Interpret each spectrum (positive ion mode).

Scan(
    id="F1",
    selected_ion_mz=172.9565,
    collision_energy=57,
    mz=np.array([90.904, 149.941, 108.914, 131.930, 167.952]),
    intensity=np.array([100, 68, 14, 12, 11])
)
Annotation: Reads as inorganic or metal-containing ion. Elutes at 2.4 min.

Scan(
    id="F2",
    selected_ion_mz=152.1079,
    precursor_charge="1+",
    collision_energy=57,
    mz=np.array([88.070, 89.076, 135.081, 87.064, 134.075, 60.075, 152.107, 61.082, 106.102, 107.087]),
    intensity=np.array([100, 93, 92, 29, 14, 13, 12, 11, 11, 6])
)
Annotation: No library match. No confident formula. Mass differences fit NH3 to 135.081, CH2O2 to 106.102. Elutes at 2.8 min.

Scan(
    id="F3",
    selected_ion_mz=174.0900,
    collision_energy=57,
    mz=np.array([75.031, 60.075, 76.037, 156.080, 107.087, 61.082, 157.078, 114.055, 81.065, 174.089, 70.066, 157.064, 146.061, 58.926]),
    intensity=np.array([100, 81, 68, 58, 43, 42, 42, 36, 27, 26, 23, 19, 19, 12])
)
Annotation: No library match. No confident formula. Mass differences fit NH3 to 157.064, H2O to 156.080. Low-mass fragments fit 70.066 C4H8N+. Elutes at 2.8 min.

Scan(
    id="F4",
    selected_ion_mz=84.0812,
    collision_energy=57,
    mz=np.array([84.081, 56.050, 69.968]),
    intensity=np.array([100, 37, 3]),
    ann=["precursor", "C3H6N+ (loss of C2H4)", ""]
)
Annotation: Best ion formula, uncertain: C5H10N+. Elutes at 3.3 min.

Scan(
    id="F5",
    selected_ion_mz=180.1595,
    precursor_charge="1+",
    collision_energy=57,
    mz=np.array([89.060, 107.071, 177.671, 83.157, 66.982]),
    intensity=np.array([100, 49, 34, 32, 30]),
    ann=["C4H9O2+ (loss of C4H13NO)", "C4H11O3+ (loss of C4H11N)", "", "", ""]
)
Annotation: Best ion formula, uncertain: C8H22NO3+. Elutes at 2.8 min.

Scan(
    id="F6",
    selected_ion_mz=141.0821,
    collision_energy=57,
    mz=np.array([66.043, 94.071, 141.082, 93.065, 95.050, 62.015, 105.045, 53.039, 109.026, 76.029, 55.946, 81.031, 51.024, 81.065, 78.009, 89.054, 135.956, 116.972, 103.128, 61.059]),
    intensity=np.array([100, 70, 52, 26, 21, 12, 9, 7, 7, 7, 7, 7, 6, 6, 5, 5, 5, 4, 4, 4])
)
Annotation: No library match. No confident formula. Elutes at 2.4 min.

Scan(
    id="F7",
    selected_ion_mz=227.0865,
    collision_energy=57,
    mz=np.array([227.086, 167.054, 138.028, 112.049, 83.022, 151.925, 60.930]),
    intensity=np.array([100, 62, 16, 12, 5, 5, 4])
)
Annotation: Reads as siloxane background ion. Elutes at 2.4 min.

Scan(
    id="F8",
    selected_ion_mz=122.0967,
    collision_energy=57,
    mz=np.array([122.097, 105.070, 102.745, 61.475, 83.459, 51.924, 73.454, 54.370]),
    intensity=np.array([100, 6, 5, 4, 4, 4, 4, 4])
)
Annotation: Ion formula C8H12N+; adduct and structure open. This scan alone may not settle the call. Elutes at 2.2 min.

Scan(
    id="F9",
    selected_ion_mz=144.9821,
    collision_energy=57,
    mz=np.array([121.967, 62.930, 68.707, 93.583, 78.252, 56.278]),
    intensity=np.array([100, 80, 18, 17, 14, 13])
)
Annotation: Reads as inorganic or metal-containing ion. Elutes at 3.8 min.

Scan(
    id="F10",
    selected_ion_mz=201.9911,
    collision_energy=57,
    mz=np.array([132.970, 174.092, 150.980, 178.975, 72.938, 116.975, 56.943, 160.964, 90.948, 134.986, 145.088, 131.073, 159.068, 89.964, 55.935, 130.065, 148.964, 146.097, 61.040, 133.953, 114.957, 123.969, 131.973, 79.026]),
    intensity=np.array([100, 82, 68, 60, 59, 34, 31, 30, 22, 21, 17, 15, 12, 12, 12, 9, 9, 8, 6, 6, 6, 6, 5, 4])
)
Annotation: Reads as inorganic or metal-containing ion. Elutes at 1.5 min.

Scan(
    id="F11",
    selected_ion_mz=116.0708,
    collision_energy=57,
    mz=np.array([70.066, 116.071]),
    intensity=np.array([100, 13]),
    ann=["C4H8N+ (loss of CH2O2)", "precursor"]
)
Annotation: C5H10NO2+; most likely C5H9NO2 as [M+H]+. No structure assigned. Likely class: Carboxylic acids and derivatives. Elutes at 3.8 min.
Ranked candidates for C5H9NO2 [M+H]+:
- Proline, O=C(O)C1CCCN1: 36%
- not listed: 64%

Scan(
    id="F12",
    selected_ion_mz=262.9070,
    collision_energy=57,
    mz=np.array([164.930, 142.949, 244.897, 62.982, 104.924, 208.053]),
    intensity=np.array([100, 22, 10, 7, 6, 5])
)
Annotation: Reads as inorganic or metal-containing ion. Elutes at 2.9 min.

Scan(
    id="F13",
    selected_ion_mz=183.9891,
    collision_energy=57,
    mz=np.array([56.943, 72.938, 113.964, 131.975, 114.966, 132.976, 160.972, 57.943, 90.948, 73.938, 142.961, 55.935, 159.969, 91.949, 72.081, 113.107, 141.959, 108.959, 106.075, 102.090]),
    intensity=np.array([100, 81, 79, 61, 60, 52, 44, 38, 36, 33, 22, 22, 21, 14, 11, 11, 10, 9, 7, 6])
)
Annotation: Reads as inorganic or metal-containing ion. Elutes at 1.5 min.

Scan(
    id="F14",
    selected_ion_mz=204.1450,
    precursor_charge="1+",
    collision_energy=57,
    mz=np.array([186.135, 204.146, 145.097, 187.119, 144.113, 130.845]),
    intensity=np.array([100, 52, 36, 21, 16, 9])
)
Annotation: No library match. No confident formula. Mass differences fit NH3 to 187.119, H2O to 186.135. Elutes at 3.0 min.

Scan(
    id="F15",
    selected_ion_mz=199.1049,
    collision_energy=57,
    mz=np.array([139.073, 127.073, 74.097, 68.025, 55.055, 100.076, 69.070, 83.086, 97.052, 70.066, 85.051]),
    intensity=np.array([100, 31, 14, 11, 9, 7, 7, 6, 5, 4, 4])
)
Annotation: Best ion formula, uncertain: C5H11N8O+. The spectrum may be mixed. Elutes at 2.2 min.
Ranked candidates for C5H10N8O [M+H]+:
- NC(=O)NCNc1nc(N)nc(N)n1 (in silico): 16%
- not listed: 84%

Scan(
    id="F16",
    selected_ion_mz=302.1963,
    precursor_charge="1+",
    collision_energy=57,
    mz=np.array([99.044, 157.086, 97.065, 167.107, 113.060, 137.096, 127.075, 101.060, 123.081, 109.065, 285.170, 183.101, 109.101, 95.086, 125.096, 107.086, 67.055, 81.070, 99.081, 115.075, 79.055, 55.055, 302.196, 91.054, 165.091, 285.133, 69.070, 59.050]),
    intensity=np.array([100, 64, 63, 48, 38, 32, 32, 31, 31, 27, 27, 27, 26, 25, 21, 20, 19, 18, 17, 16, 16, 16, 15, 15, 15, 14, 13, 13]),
    ann=["C5H7O2+", "C8H13O3+ (loss of C7H15NO2)", "C6H9O+", "C10H15O2+ (loss of C5H13NO3)", "C6H9O2+ (loss of C9H19NO3)", "C9H13O+ (loss of C6H15NO4)", "C7H11O2+ (loss of C8H17NO3)", "C5H9O2+", "C8H11O+ (loss of C7H17NO4)", "C7H9O+ (loss of C8H19NO4)", "", "C10H15O3+ (loss of C5H13NO2)", "C8H13+ (loss of C7H15NO5)", "C7H11+", "C8H13O+ (loss of C7H15NO4)", "C8H11+ (loss of C7H17NO5)", "C5H7+", "C6H9+", "C6H11O+", "C6H11O2+ (loss of C9H17NO3)", "C6H7+", "C4H7+", "precursor", "C7H7+", "C10H13O2+ (loss of C5H15NO3)", "", "C5H9+", "C3H7O+"]
)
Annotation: C15H28NO5+; most likely C15H24O5 as [M+NH4]+. No structure assigned. Elutes at 0.4 min.

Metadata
Mass spectrometer: Thermo Q Exactive HF hybrid Orbitrap
Run type: blank
Study: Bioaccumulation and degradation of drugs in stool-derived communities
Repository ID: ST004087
